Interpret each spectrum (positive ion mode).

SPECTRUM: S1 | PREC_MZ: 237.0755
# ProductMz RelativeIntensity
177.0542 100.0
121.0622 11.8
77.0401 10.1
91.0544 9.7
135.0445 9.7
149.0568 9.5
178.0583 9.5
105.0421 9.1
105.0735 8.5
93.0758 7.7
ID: Likely formula C12H12O5 ([M+H]+, ion C12H13O5+). A better scan would help confirm this. Observed at 9.5 min.
Peaks: 177.0542: C10H9O3+; 135.0445: C8H7O2+; 91.0544: C7H7+

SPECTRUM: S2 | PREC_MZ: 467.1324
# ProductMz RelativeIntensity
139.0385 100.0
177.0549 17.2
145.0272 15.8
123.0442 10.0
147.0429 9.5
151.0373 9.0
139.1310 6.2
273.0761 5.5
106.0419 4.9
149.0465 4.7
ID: [M+H]+ of C25H22O9, probably COc1cc(C=CC(=O)OC2Cc3c(O)cc(O)cc3OC2c2ccc(O)c(O)c2)ccc1O. Observed at 9.7 min.
Peaks: 273.0761: C15H13O5+ (*C1Cc2c(O)cc(O)cc2OC1c1ccc(O)c(O)c1); 177.0549: C10H9O3+ feruloyl acylium; 147.0429: C9H7O2+ coumaroyl acylium; 139.0385: C7H7O3+; 123.0442: C7H7O2+ (*c1ccc(O)c(OC)c1)
Possible structures for C25H22O9 [M+H]+ (probability): 73% COc1cc(C=CC(=O)OC2Cc3c(O)cc(O)cc3OC2c2ccc(O)c(O)c2)ccc1O; 27% not listed

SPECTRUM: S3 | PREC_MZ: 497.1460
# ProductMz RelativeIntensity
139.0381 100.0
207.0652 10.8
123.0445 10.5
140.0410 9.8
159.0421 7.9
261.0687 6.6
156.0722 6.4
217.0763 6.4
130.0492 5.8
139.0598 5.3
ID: Low-mass fragments fit 130.0492 C5H8NO3+, 123.0445 C7H7O2+. Observed at 9.7 min.

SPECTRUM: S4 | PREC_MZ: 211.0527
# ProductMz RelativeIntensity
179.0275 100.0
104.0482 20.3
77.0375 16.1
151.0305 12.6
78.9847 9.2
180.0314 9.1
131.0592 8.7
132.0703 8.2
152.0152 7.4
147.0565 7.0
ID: Likely formula C9H10N2O2S ([M+H]+, ion C9H11N2O2S+). A better scan would help confirm this. Observed at 8.7 min.
Peaks: 179.0275: C8H7N2OS+; 78.9847: CH3O2S+

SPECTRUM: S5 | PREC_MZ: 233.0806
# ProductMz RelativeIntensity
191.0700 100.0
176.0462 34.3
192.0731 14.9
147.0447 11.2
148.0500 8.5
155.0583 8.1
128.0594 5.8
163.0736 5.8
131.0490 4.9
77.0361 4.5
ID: Likely formula C13H12O4 ([M+H]+, ion C13H13O4+). A better scan would help confirm this. Observed at 9.3 min.
Peaks: 191.0700: C11H11O3+; 176.0462: C10H8O3+•; 147.0447: C9H7O2+; 131.0490: C9H7O+

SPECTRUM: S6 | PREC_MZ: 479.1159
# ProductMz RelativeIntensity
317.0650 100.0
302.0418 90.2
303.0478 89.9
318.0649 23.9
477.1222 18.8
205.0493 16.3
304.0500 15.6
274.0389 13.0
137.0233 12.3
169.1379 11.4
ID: Composition C22H23O12+; not identified further. A better scan would help confirm this. Observed at 8.5 min.
Peaks: 317.0650: C16H13O7+; 302.0418: C15H10O7+•; 205.0493: C11H9O4+; 137.0233: C7H5O3+

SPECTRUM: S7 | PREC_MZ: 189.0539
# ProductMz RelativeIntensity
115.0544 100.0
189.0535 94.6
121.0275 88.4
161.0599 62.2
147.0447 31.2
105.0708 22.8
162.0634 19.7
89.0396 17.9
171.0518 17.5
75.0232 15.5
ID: [M+H]+ of C11H8O3; best candidate, uncertain: Plumbagin, CC1=CC(=O)c2c(O)cccc2C1=O. Likely class: Naphthalenes. A better scan would help confirm this. Observed at 9.0 min.
Peaks: 189.0535: C11H9O3+ precursor; 161.0599: C10H9O2+; 147.0447: C9H7O2+; 121.0275: C7H5O2+; 115.0544: C9H7+
Possible structures for C11H8O3 [M+H]+ (probability): 55% Plumbagin, CC1=CC(=O)c2c(O)cccc2C1=O; 6% Isoplumbagin, CC1=CC(=O)c2cccc(O)c2C1=O; 39% not listed

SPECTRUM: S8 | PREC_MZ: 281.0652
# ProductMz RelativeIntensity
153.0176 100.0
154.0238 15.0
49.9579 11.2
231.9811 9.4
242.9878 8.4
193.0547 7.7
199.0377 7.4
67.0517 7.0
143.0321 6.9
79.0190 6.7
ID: Composition C13H13O7+; not identified further. A better scan would help confirm this. Observed at 9.1 min.
Peaks: 153.0176: C7H5O4+

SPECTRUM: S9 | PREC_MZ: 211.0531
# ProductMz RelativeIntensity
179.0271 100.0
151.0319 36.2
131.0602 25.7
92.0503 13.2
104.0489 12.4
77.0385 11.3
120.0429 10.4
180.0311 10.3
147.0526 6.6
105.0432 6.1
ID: Likely formula C9H10N2O2S ([M+H]+, ion C9H11N2O2S+). A better scan would help confirm this. Observed at 8.8 min.
Peaks: 179.0271: C8H7N2OS+; 151.0319: C7H7N2S+; 131.0602: C8H7N2+; 104.0489: C7H6N+; 92.0503: C6H6N+; 77.0385: C6H5+

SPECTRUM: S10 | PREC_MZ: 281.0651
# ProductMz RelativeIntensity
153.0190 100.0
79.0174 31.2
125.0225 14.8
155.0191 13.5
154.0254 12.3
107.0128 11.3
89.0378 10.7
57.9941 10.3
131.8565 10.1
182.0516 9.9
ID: Best ion formula, uncertain: C13H13O7+. Observed at 9.1 min.
Peaks: 155.0191: C3H7O7+; 154.0254: C7H6O4+•; 153.0190: C7H5O4+; 125.0225: C6H5O3+; 89.0378: C7H5+; 79.0174: C5H3O+

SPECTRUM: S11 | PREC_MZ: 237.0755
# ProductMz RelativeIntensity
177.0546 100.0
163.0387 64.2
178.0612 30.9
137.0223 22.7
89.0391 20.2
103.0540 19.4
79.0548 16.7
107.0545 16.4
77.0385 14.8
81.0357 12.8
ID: Best ion formula, uncertain: C12H13O5+. A better scan would help confirm this. Observed at 8.7 min.
Peaks: 177.0546: C10H9O3+; 163.0387: C9H7O3+; 137.0223: C7H5O3+; 103.0540: C8H7+; 89.0391: C7H5+; 79.0548: C6H7+; 77.0385: C6H5+
Possible structures for C12H12O5 [M+H]+ (probability): 11% O-acetylferulic acid, COc1cc(C=CC(=O)O)ccc1OC(C)=O; 89% not listed

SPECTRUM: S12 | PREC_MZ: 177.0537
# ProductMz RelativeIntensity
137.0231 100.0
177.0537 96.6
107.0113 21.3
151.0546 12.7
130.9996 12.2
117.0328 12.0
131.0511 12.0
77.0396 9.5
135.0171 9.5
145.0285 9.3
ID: Likely formula C10H8O3 ([M+H]+, ion C10H9O3+). Observed at 8.8 min.
Peaks: 177.0537: C10H9O3+ precursor; 145.0285: C9H5O2+; 137.0231: C7H5O3+; 117.0328: C8H5O+
Possible structures for C10H8O3 [M+H]+ (probability): 5% 2-methylidenechromene-7,8-diol, C=C1C=Cc2ccc(O)c(O)c2O1; 4% 7-hydroxy-2-methylidenechromen-4-one, C=C1CC(=O)c2ccc(O)cc2O1; 3% 5-hydroxy-2-methylchromone, Cc1cc(=O)c2c(O)cccc2o1; 88% not listed

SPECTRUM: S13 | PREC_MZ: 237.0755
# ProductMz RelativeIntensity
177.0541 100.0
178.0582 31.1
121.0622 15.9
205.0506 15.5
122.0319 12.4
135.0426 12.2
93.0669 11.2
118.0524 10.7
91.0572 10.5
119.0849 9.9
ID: Best ion formula, uncertain: C12H13O5+. Observed at 9.5 min.

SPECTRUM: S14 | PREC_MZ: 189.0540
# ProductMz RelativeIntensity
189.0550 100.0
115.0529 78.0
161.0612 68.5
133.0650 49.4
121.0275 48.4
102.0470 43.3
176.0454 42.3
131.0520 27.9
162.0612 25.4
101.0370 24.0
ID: Composition C11H9O3+; not identified further. A better scan would help confirm this. Observed at 9.4 min.

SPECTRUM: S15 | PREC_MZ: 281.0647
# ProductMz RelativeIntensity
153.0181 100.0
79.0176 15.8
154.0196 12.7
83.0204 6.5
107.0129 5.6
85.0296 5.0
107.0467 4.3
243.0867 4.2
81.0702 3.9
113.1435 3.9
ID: Composition C13H13O7+; not identified further. A better scan would help confirm this. Observed at 9.2 min.
Peaks: 153.0181: C7H5O4+; 79.0176: C5H3O+

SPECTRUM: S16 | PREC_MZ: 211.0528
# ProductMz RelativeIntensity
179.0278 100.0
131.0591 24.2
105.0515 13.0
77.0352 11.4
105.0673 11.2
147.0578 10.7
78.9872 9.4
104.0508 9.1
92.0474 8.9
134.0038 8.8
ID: Likely formula C9H10N2O2S ([M+H]+, ion C9H11N2O2S+). A better scan would help confirm this. Observed at 8.7 min.
Peaks: 179.0278: C8H7N2OS+

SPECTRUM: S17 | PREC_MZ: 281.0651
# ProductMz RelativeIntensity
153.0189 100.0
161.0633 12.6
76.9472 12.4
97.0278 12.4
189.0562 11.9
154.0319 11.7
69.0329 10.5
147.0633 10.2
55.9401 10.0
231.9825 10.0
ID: Composition C13H13O7+; not identified further. A better scan would help confirm this. Observed at 9.1 min.
Peaks: 153.0189: C7H5O4+; 97.0278: C5H5O2+; 69.0329: C4H5O+

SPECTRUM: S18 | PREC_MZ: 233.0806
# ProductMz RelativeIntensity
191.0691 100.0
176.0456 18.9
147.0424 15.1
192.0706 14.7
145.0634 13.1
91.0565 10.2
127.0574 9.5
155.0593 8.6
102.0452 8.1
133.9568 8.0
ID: Likely formula C13H12O4 ([M+H]+, ion C13H13O4+). A better scan would help confirm this. Observed at 9.3 min.
Peaks: 191.0691: C11H11O3+

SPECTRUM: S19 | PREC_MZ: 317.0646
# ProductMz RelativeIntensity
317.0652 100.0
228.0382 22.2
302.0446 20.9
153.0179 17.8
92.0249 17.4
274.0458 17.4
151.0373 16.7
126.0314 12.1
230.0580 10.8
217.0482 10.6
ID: Composition C16H13O7+; not identified further. Observed at 8.7 min.

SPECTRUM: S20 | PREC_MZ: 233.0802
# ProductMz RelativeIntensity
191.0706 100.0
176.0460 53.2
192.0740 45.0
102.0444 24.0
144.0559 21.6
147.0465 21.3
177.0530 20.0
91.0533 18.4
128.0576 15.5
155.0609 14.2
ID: Likely formula C13H12O4 ([M+H]+, ion C13H13O4+). A better scan would help confirm this. Observed at 9.2 min.
Peaks: 191.0706: C11H11O3+; 176.0460: C10H8O3+•; 144.0559: C10H8O+•; 91.0533: C7H7+

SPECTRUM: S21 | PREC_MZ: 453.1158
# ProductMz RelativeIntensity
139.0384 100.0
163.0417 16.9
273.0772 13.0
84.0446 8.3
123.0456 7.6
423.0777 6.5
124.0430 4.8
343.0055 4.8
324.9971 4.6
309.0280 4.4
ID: Best ion formula, uncertain: C24H21O9+. A better scan would help confirm this. Observed at 8.7 min.
Peaks: 139.0384: C7H7O3+
Possible structures for C24H20O9 [M+H]+ (probability): 17% CC(=O)Oc1ccccc1C(=O)OC1Cc2c(O)cc(O)cc2OC1c1ccc(O)c(O)c1; 10% Epigallocatechin 3-O-p-coumarate, O=C(C=Cc1ccc(O)cc1)OC1Cc2c(O)cc(O)cc2OC1c1cc(O)c(O)c(O)c1; 3% O=C(C=Cc1ccccc1O)OC1Cc2c(O)cc(O)cc2OC1c1cc(O)c(O)c(O)c1; 3% Cc1c(O)cc(C=CC(=O)O)c2cc(C3Oc4cc(O)cc(O)c4CC3O)cc(=O)c(O)c12; 67% not listed

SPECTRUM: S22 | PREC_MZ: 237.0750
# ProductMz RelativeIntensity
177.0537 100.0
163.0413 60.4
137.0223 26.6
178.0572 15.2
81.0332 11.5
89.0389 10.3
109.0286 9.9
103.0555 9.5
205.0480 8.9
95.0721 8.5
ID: Best ion formula, uncertain: C12H13O5+. A better scan would help confirm this. Observed at 8.7 min.
Peaks: 177.0537: C10H9O3+; 137.0223: C7H5O3+; 109.0286: C6H5O2+; 89.0389: C7H5+; 81.0332: C5H5O+
Possible structures for C12H12O5 [M+H]+ (probability): 11% O-acetylferulic acid, COc1cc(C=CC(=O)O)ccc1OC(C)=O; 89% not listed

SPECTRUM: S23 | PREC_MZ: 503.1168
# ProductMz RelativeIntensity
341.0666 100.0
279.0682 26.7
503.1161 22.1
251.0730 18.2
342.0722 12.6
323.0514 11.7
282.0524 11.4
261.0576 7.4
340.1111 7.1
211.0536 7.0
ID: Best ion formula, uncertain: C24H23O12+. A better scan would help confirm this. Observed at 9.2 min.
Peaks: 503.1161: C24H23O12+ precursor; 341.0666: C18H13O7+; 282.0524: C16H10O5+•
Possible structures for C24H22O12 [M+H]+ (probability): 10% O=C(O)C1=CC2=C(OC3OC(CO)C(O)C(O)C3O)C(c3ccc(O)cc3)Oc3cc(O)cc(c32)O1; 9% Cc1cc2c(OC3OC(CO)C(O)C(O)C3O)c(-c3cc(O)c(O)c(O)c3)oc3cc(=O)cc(o1)c32; 81% not listed

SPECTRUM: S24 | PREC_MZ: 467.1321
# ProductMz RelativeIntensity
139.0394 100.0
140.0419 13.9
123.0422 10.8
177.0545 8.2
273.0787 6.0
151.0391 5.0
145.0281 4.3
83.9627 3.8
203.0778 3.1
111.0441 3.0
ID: [M+H]+ of C25H22O9, probably COc1cc(C=CC(=O)OC2Cc3c(O)cc(O)cc3OC2c2ccc(O)c(O)c2)ccc1O. Observed at 9.8 min.
Peaks: 177.0545: C10H9O3+ feruloyl acylium; 151.0391: C8H7O3+; 145.0281: C9H5O2+; 139.0394: C7H7O3+
Possible structures for C25H22O9 [M+H]+ (probability): 74% COc1cc(C=CC(=O)OC2Cc3c(O)cc(O)cc3OC2c2ccc(O)c(O)c2)ccc1O; 26% not listed

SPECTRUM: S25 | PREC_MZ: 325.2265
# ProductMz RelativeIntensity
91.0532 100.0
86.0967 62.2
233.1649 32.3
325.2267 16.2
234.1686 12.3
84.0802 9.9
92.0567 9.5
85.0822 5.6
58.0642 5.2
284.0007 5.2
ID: Composition C21H29N2O+; not identified further. A better scan would help confirm this. Observed at 9.1 min.
Peaks: 325.2267: C21H29N2O+ precursor; 233.1649: C14H21N2O+; 91.0532: C7H7+; 86.0967: C5H12N+; 84.0802: C5H10N+; 58.0642: C3H8N+

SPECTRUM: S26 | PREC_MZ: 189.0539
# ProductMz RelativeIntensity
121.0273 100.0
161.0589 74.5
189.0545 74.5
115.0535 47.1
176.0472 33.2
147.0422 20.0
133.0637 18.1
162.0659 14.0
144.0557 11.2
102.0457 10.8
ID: Composition C11H9O3+; not identified further. A better scan would help confirm this. Observed at 9.0 min.
Peaks: 189.0545: C11H9O3+ precursor; 176.0472: C10H8O3+•; 161.0589: C10H9O2+; 133.0637: C9H9O+; 115.0535: C9H7+; 102.0457: C8H6+•

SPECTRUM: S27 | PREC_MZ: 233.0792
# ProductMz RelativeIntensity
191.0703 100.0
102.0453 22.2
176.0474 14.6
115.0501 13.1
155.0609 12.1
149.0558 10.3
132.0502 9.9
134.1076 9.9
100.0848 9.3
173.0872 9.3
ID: Likely formula C13H12O4 ([M+H]+, ion C13H13O4+). A better scan would help confirm this. Observed at 9.2 min.
Peaks: 191.0703: C11H11O3+; 176.0474: C10H8O3+•

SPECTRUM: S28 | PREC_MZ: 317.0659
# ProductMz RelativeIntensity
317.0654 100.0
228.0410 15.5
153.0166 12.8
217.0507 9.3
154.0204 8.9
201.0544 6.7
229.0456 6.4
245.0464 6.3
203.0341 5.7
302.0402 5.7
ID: Composition C16H13O7+; not identified further. A better scan would help confirm this. Observed at 8.8 min.

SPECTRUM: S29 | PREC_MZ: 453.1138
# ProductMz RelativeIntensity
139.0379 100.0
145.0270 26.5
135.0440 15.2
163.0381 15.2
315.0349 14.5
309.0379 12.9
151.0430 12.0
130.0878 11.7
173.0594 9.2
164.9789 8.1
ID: Best ion formula, uncertain: C24H21O9+. A better scan would help confirm this. Observed at 8.7 min.
Peaks: 309.0379: C17H9O6+; 173.0594: C11H9O2+; 163.0381: C9H7O3+; 139.0379: C7H7O3+; 135.0440: C8H7O2+
Possible structures for C24H20O9 [M+H]+ (probability): 17% CC(=O)Oc1ccccc1C(=O)OC1Cc2c(O)cc(O)cc2OC1c1ccc(O)c(O)c1; 10% Epigallocatechin 3-O-p-coumarate, O=C(C=Cc1ccc(O)cc1)OC1Cc2c(O)cc(O)cc2OC1c1cc(O)c(O)c(O)c1; 3% O=C(C=Cc1ccccc1O)OC1Cc2c(O)cc(O)cc2OC1c1cc(O)c(O)c(O)c1; 3% Cc1c(O)cc(C=CC(=O)O)c2cc(C3Oc4cc(O)cc(O)c4CC3O)cc(=O)c(O)c12; 67% not listed

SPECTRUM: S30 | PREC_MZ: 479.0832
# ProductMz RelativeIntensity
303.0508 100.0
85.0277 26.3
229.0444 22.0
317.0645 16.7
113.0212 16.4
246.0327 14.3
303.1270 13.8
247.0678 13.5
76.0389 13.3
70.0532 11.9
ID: Low-mass fragments fit 85.0277 C4H5O2+, 76.0389 C2H6NO2+. Observed at 8.4 min.

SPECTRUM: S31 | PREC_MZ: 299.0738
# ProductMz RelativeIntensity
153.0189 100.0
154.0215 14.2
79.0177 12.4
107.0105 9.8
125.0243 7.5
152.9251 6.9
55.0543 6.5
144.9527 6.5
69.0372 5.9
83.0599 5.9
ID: Likely formula C13H14O8 ([M+H]+, ion C13H15O8+). A better scan would help confirm this. Observed at 9.3 min.
Peaks: 153.0189: C7H5O4+; 79.0177: C5H3O+; 55.0543: C4H7+

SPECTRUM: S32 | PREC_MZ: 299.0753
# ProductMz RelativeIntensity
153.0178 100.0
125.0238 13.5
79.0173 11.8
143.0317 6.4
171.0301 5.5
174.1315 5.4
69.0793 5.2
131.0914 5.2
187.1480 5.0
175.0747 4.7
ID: Likely formula C13H14O8 ([M+H]+, ion C13H15O8+). A better scan would help confirm this. Observed at 9.3 min.
Peaks: 175.0747: C11H11O2+; 153.0178: C7H5O4+; 125.0238: C6H5O3+; 79.0173: C5H3O+

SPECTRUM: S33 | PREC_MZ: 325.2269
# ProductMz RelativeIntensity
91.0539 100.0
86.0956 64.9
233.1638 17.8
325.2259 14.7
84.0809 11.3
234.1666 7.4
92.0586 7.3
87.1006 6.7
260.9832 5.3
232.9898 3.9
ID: Composition C21H29N2O+; not identified further. A better scan would help confirm this. Observed at 9.1 min.
Peaks: 325.2259: C21H29N2O+ precursor; 233.1638: C14H21N2O+; 91.0539: C7H7+; 86.0956: C5H12N+; 84.0809: C5H10N+

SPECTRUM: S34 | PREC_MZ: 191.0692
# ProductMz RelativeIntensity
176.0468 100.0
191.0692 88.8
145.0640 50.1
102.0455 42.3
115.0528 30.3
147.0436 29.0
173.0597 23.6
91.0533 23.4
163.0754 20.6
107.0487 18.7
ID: Best ion formula, uncertain: C11H11O3+. This ion alone may not settle the call. Observed at 9.0 min.
Peaks: 191.0692: C11H11O3+ precursor; 176.0468: C10H8O3+•; 173.0597: C11H9O2+; 163.0754: C10H11O2+; 147.0436: C9H7O2+; 145.0640: C10H9O+; 107.0487: C7H7O+; 102.0455: C8H6+•; 91.0533: C7H7+

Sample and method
Instrument: Bruker Daltonics maXis series
Run type: pooled QC
Method: concentrated injection, positive mode
Dataset: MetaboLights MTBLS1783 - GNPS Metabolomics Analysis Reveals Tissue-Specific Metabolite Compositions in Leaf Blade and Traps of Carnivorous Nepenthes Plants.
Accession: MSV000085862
